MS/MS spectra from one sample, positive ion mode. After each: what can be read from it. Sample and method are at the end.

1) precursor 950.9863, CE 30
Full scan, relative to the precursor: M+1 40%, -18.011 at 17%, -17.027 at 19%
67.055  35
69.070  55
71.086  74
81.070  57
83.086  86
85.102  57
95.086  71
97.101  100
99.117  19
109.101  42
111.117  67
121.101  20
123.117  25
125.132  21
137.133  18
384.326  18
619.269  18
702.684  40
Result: By mass alone: 137.133 C10H17+, 125.132 C9H17+, 123.117 C9H15+, 121.101 C9H13+, 111.117 C8H15+, 109.101 C8H13+, 99.117 C7H15+, 97.101 C7H13+, 95.086 C7H11+, 85.102 C6H13+, 83.086 C6H11+, 81.070 C6H9+, 71.086 C5H11+, 69.070 C5H9+, 67.055 C5H7+. Retention time: 22.9 min.

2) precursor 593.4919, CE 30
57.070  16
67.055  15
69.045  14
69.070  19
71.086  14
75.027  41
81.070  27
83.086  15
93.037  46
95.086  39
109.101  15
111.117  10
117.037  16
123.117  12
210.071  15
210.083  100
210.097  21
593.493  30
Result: By mass alone: 123.117 C9H15+, 111.117 C8H15+, 109.101 C8H13+, 95.086 C7H11+, 83.086 C6H11+, 81.070 C6H9+, 69.045 C3H5N2+, 67.055 C5H7+. The spectrum may be mixed. Retention time: 23.1 min.

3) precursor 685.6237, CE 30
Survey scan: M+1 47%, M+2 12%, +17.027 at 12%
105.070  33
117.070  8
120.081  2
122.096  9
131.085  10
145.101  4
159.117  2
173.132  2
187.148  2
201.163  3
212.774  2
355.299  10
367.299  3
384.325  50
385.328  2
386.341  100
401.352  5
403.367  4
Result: Tentative composition C44H81N2O3+. Retention time: 23.0 min.

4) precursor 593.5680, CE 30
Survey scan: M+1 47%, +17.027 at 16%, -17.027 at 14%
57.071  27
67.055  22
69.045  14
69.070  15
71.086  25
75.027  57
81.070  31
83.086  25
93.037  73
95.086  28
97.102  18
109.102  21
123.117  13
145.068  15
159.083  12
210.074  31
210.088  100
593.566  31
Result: By mass alone: 123.117 C9H15+, 109.102 C8H13+, 97.102 C7H13+, 95.086 C7H11+, 83.086 C6H11+, 81.070 C6H9+, 71.086 C5H11+, 69.070 C5H9+. Retention time: 23.0 min.

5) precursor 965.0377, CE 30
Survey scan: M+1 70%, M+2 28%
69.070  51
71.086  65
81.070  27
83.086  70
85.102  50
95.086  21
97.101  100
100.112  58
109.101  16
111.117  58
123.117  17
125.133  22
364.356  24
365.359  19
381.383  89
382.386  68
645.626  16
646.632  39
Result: By mass alone: 125.133 C9H17+, 123.117 C9H15+, 111.117 C8H15+, 109.101 C8H13+, 100.112 C6H14N+, 97.101 C7H13+, 95.086 C7H11+, 85.102 C6H13+, 83.086 C6H11+, 81.070 C6H9+, 71.086 C5H11+, 69.070 C5H9+. Retention time: 23.0 min.

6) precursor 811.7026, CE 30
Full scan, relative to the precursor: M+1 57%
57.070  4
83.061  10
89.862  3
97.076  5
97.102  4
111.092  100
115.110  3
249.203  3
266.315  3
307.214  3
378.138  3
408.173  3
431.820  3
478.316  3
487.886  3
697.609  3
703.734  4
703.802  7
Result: By mass alone: 111.092 C6H11N2+, 83.061 C4H7N2+. Retention time: 23.0 min.

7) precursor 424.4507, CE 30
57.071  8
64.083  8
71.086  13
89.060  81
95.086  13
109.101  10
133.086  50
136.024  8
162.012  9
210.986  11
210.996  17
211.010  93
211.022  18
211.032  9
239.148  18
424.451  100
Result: Tentative composition C28H58NO+. This spectrum alone may not be enough to confirm it. Much of the strong signal is not assigned to this ion. The spectrum may be mixed. Retention time: 22.9 min.

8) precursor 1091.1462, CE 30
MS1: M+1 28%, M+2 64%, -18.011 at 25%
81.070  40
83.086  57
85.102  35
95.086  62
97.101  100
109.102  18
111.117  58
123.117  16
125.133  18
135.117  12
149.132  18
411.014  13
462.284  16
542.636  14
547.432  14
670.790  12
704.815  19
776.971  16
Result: By mass alone: 149.132 C11H17+, 135.117 C10H15+, 125.133 C9H17+, 123.117 C9H15+, 111.117 C8H15+, 109.102 C8H13+, 97.101 C7H13+, 95.086 C7H11+, 85.102 C6H13+, 83.086 C6H11+, 81.070 C6H9+. Retention time: 23.1 min.

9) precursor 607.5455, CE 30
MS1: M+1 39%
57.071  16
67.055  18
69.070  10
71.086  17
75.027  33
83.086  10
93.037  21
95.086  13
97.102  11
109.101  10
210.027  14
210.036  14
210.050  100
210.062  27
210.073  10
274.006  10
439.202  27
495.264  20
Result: By mass alone: 109.101 C8H13+, 97.102 C7H13+, 95.086 C7H11+, 83.086 C6H11+. Retention time: 23.1 min.

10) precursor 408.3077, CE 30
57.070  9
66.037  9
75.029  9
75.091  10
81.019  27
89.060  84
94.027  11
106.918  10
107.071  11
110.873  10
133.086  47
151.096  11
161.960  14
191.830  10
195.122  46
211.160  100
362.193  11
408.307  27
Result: By mass alone: 133.086 C6H13O3+, 107.071 C4H11O3+, 89.060 C4H9O2+. Commonly read as 133.086 (polyethylene glycol unit), 89.060 (polyethylene glycol unit), though other structures fit. The spectrum may be mixed. Retention time: 23.1 min.

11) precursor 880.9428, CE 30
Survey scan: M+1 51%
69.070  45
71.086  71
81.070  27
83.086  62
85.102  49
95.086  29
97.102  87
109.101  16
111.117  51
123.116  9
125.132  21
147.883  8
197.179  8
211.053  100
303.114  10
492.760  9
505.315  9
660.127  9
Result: By mass alone: 125.132 C9H17+, 111.117 C8H15+, 109.101 C8H13+, 97.102 C7H13+, 95.086 C7H11+, 85.102 C6H13+, 83.086 C6H11+, 81.070 C6H9+, 71.086 C5H11+, 69.070 C5H9+. Retention time: 22.9 min.

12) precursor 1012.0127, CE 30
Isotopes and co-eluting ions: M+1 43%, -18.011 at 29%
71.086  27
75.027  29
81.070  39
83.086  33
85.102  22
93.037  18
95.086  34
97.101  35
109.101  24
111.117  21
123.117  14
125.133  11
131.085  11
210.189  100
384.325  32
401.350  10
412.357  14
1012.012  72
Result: By mass alone: 131.085 C10H11+, 125.133 C9H17+, 123.117 C9H15+, 111.117 C8H15+, 109.101 C8H13+, 97.101 C7H13+, 95.086 C7H11+, 85.102 C6H13+, 83.086 C6H11+, 81.070 C6H9+, 71.086 C5H11+. Retention time: 22.9 min.

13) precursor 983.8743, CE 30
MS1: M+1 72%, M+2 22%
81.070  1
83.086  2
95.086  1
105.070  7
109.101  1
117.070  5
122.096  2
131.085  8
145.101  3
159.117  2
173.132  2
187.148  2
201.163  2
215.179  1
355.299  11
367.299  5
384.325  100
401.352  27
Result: By mass alone: 131.085 C10H11+, 105.070 C8H9+. Retention time: 23.0 min.

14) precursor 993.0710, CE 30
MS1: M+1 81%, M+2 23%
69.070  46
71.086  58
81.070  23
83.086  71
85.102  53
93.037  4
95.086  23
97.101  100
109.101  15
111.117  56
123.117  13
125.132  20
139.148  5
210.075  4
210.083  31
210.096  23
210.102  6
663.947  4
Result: By mass alone: 139.148 C10H19+, 125.132 C9H17+, 123.117 C9H15+, 111.117 C8H15+, 109.101 C8H13+, 97.101 C7H13+, 95.086 C7H11+, 85.102 C6H13+, 83.086 C6H11+, 81.070 C6H9+, 71.086 C5H11+, 69.070 C5H9+. Retention time: 23.1 min.

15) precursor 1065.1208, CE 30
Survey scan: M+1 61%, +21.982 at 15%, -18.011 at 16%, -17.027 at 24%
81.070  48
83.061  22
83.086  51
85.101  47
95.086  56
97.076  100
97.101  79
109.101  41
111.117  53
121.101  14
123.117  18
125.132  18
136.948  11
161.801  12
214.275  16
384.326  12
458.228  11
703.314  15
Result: By mass alone: 125.132 C9H17+, 123.117 C9H15+, 121.101 C9H13+, 111.117 C8H15+, 109.101 C8H13+, 97.101 C7H13+, 97.076 C5H9N2+, 95.086 C7H11+, 85.101 C6H13+, 83.086 C6H11+, 83.061 C4H7N2+, 81.070 C6H9+. Retention time: 23.0 min.

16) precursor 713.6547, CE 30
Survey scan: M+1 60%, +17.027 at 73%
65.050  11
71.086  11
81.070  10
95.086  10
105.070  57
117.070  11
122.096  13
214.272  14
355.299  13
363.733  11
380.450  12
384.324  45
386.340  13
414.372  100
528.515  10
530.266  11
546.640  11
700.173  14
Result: By mass alone: 122.096 C8H12N+, 117.070 C9H9+, 105.070 C8H9+, 95.086 C7H11+, 81.070 C6H9+. Retention time: 23.0 min.

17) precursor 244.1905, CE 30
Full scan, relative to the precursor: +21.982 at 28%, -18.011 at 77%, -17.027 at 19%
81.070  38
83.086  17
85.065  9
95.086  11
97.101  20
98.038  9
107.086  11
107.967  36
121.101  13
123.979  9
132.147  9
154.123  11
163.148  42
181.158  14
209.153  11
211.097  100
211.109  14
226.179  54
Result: Ion formula C13H26NO3+; adduct and structure open. Confidence 0.96. Retention time: 23.1 min.
Candidates for C13H25NO3 [M+H]+, with the chance of each: N-Undecanoylglycine, CCCCCCCCCCC(=O)NCC(=O)O (0.17); something else (0.83)
Assigned peaks: 81.070 = C6H9+ (loss of C7H17NO3); 83.086 = C6H11+ (loss of C7H15NO3); 85.065 = C5H9O+ (loss of C8H17NO2); 95.086 = C7H11+ (loss of C6H15NO3); 97.101 = C7H13+ (loss of C6H13NO3); 107.086 = C8H11+ (loss of C5H15NO3); 121.101 = C9H13+ (loss of C4H13NO3); 154.123 = C9H16NO+ (loss of C4H10O2); 163.148 = C12H19+ (loss of CH7NO3); 181.158 = C12H21O+ (loss of CH5NO2); 209.153 = C13H21O2+ (loss of H2O + NH3); 226.179 = C13H24NO2+ (loss of H2O)

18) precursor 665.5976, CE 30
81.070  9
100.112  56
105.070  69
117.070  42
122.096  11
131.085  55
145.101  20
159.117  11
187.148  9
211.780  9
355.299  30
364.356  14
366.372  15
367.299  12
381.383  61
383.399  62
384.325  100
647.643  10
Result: By mass alone: 159.117 C12H15+, 145.101 C11H13+, 131.085 C10H11+, 122.096 C8H12N+, 117.070 C9H9+, 105.070 C8H9+, 100.112 C6H14N+, 81.070 C6H9+. The spectrum may be mixed. Retention time: 23.0 min.

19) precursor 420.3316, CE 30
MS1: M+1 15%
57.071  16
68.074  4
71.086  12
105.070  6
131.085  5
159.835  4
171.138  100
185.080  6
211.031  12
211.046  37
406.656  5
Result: Likely Triethylene glycol bis(2-ethylhexanoate), CCCCC(CC)C(=O)OCCOCCOCCOC(=O)C(CC)CCCC or a close isomer (C22H42O6, [M+NH4]+). Confidence 0.73. Retention time: 22.9 min.
Candidates for C22H42O6 [M+NH4]+, with the chance of each: Triethylene glycol bis(2-ethylhexanoate), CCCCC(CC)C(=O)OCCOCCOCCOC(=O)C(CC)CCCC (0.25); 2-[2-(2-octanoyloxyethoxy)ethoxy]ethyl octanoate, CCCCCCCC(=O)OCCOCCOCCOC(=O)CCCCCCC (0.03); CCCC(CCC)C(=O)OCCOCCOCCOC(=O)C(CCC)CCC (in silico) (0.03); something else (0.69)
Assigned peaks: 57.071 = C4H9+; 71.086 = C5H11+; 105.070 = C8H9+; 131.085 = C10H11+; 171.138 = C10H19O2+; 185.080 = C9H13O4+

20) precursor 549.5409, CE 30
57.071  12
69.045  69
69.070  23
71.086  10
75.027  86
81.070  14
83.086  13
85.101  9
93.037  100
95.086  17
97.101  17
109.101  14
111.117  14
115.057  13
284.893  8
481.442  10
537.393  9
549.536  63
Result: By mass alone: 111.117 C8H15+, 109.101 C8H13+, 97.101 C7H13+, 95.086 C7H11+, 85.101 C6H13+, 83.086 C6H11+, 81.070 C6H9+, 71.086 C5H11+, 69.070 C5H9+, 69.045 C3H5N2+. The spectrum may be mixed. Retention time: 22.9 min.

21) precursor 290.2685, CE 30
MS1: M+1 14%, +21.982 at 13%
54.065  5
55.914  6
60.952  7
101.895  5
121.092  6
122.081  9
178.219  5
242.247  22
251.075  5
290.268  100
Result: Ion formula C16H36NO3+; adduct and structure open. Retention time: 23.0 min.

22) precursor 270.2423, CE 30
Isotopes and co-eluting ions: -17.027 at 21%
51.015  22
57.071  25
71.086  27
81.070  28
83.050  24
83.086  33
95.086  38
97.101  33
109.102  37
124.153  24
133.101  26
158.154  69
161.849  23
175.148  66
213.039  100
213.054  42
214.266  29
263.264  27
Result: Tentative composition C16H32NO2+. Confidence 0.75. Retention time: 23.1 min.
Assigned peaks: 57.071 = C4H9+; 71.086 = C5H11+ (loss of C11H21NO2); 81.070 = C6H9+ (loss of C10H23NO2); 83.050 = C5H7O+ (loss of C11H25NO); 83.086 = C6H11+ (loss of C10H21NO2); 95.086 = C7H11+ (loss of C9H21NO2); 97.101 = C7H13+ (loss of C9H19NO2); 109.102 = C8H13+ (loss of C8H19NO2); 133.101 = C10H13+ (loss of C6H19NO2); 158.154 = C9H20NO+ (loss of C7H12O); 175.148 = C13H19+ (loss of C3H13NO2)

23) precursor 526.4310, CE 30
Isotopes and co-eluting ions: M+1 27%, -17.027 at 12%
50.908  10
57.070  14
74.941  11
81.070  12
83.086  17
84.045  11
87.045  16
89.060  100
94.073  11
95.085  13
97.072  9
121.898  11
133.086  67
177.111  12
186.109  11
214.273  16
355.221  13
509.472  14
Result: Tentative composition C27H60NO8+. This spectrum alone may not be enough to confirm it. Confidence 0.77. Retention time: 22.9 min.
Candidates for C27H56O8 [M+NH4]+, with the chance of each: CCCCCCCCCCCCCOCCOCCOCCOCCOCCOCCOCCO (0.13); CC(C)CCCCCCCCCCOCCOCCOCCOCCOCCOCCOCCO (0.10); something else (0.77)
Assigned peaks: 57.070 = C4H9+; 81.070 = C6H9+; 83.086 = C6H11+; 87.045 = C4H7O2+; 95.085 = C7H11+

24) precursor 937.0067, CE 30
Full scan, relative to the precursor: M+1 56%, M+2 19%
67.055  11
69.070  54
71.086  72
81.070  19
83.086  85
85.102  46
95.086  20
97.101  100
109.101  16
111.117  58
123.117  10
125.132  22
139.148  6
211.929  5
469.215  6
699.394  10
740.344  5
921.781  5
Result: By mass alone: 139.148 C10H19+, 125.132 C9H17+, 123.117 C9H15+, 111.117 C8H15+, 109.101 C8H13+, 97.101 C7H13+, 95.086 C7H11+, 85.102 C6H13+, 83.086 C6H11+, 81.070 C6H9+, 71.086 C5H11+, 69.070 C5H9+. Retention time: 23.0 min.

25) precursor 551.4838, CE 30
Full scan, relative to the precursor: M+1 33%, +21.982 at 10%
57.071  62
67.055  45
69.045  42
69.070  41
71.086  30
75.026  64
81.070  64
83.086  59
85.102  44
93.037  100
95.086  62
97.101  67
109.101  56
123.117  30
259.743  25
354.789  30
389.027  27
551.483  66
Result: Ranked ion formulas (unconfirmed): C35H67O2S+ 0.14. By mass alone: 123.117 C9H15+, 109.101 C8H13+, 97.101 C7H13+, 95.086 C7H11+, 85.102 C6H13+, 83.086 C6H11+, 81.070 C6H9+, 71.086 C5H11+, 69.070 C5H9+, 67.055 C5H7+. Retention time: 22.9 min.

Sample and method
MS platform: Thermo Q Exactive HF-X Orbitrap
Study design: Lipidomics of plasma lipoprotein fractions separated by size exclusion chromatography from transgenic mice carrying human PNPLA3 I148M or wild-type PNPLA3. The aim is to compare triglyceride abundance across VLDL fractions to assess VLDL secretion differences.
Sample: run type: pooled QC; method: reversed phase C30, polarity switching; sec fraction: QC Pool; material: Blood (plasma); chromatography: Reversed phase; Thermo Accucore C30 (150 x 2.1 mm, 2.6 µm)
Project: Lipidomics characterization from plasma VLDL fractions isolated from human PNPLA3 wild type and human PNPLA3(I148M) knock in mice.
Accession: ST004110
